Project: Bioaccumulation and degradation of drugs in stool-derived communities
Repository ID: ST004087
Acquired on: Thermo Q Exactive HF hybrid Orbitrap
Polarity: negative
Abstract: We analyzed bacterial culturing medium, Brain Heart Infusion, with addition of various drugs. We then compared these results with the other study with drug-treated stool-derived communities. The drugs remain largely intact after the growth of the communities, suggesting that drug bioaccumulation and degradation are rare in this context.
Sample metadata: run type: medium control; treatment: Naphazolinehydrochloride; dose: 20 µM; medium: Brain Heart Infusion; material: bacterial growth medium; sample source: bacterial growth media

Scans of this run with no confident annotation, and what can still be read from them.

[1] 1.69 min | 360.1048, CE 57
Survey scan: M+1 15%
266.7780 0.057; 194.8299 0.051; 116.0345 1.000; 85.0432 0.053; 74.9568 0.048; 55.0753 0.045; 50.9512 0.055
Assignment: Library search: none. Formula candidates: C13H18N3O9- (score 0.15, explains 42%).

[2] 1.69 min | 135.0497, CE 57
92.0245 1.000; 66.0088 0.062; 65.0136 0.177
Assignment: Best ion formula, uncertain: C5H4N5-. The selected precursor is its M+1 isotope peak. (p = 0.55) The spectrum may be mixed.

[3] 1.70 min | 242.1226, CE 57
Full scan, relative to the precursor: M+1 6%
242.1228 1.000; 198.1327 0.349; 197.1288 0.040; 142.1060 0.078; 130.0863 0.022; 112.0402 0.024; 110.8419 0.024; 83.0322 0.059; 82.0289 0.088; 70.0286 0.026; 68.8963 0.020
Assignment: The ion is C11H17N2O4-. The selected precursor is its M+1 isotope peak.

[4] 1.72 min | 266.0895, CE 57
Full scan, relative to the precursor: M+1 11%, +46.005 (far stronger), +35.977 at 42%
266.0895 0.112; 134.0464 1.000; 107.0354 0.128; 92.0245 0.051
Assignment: Likely Adenosine, Nc1ncnc2c1ncn2C1OC(CO)C(O)C1O (C10H13N5O4, [M-H]-). (p = 0.78).
Annotated peaks: 266.0895 precursor; 134.0464 C5H4N5- deprotonated adenine; 92.0245 C4H2N3-
Chance of each structure for C10H13N5O4 [M-H]-: Adenosine, Nc1ncnc2c1ncn2C1OC(CO)C(O)C1O: 0.78; not listed: 0.22

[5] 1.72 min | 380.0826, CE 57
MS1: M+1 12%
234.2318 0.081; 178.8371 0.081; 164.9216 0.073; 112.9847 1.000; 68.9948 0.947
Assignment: Likely Adenosine, Nc1ncnc2c1ncn2C1OC(CO)C(O)C1O (C10H13N5O4, [M+CF3COO]-). Another ion of the same compound would help confirm this. (p = 0.73).
Annotated peaks: 112.9847 C2F3O2-; 68.9948 CF3-

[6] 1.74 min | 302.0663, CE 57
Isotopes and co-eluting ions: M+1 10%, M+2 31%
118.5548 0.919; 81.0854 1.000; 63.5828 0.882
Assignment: The ion is C10H13ClN5O4-. Another ion of the same compound would help confirm this. Some main peaks are unassigned, so the spectrum may be mixed.

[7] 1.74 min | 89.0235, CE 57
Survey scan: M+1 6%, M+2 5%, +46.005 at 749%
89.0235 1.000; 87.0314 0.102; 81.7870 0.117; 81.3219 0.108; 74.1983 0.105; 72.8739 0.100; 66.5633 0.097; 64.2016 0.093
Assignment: The ion is C3H5O3-. A better scan would help confirm this.

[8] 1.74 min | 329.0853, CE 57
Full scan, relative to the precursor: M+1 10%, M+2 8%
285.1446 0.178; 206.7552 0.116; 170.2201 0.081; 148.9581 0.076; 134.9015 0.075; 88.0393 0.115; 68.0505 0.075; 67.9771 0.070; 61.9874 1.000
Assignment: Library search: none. Formula: undetermined.

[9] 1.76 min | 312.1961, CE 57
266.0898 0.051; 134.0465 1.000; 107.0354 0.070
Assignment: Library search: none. Formula candidates: C12H30N3O4S- (score 0.30, explains 88%). The spectrum may be mixed.

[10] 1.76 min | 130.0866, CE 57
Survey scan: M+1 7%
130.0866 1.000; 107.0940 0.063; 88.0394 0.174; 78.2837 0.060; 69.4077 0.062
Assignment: Best ion formula, uncertain: C6H12NO2-. A better scan would help confirm this.

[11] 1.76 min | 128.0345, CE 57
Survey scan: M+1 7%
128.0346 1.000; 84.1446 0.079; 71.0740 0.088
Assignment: Best ion formula, uncertain: C5H6NO3-. A better scan would help confirm this.

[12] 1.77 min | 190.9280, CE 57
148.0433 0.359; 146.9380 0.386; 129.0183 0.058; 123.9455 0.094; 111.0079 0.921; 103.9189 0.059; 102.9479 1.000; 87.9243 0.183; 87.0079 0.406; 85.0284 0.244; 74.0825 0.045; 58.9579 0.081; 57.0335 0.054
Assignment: Likely inorganic or metal-containing ion. (p = 0.80) The spectrum may be mixed.

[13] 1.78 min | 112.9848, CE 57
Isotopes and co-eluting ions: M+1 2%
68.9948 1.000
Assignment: Likely Trifluoroacetic acid, O=C(O)C(F)(F)F (C2HF3O2, [M-H]-). Likely class: Carboxylic acids and derivatives. A better scan would help confirm this. (p = 0.77).
Annotated peaks: 68.9948 CF3- loss of CO2
Chance of each structure for C2HF3O2 [M-H]-: Trifluoroacetic acid, O=C(O)C(F)(F)F: 0.77; not listed: 0.23

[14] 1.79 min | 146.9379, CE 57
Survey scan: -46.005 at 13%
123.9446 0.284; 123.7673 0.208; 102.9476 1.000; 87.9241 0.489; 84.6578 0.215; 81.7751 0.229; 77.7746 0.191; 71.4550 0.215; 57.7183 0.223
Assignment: Likely inorganic or metal-containing ion. (p = 0.80)

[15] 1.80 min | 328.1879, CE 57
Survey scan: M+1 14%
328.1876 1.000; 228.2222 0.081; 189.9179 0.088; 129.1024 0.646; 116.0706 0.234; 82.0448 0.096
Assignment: The ion is C15H26N3O5-. A better scan would help confirm this. (p = 0.92).
Annotated peaks: 328.1876 precursor; 129.1024 C6H13N2O-; 116.0706 C5H10NO2-
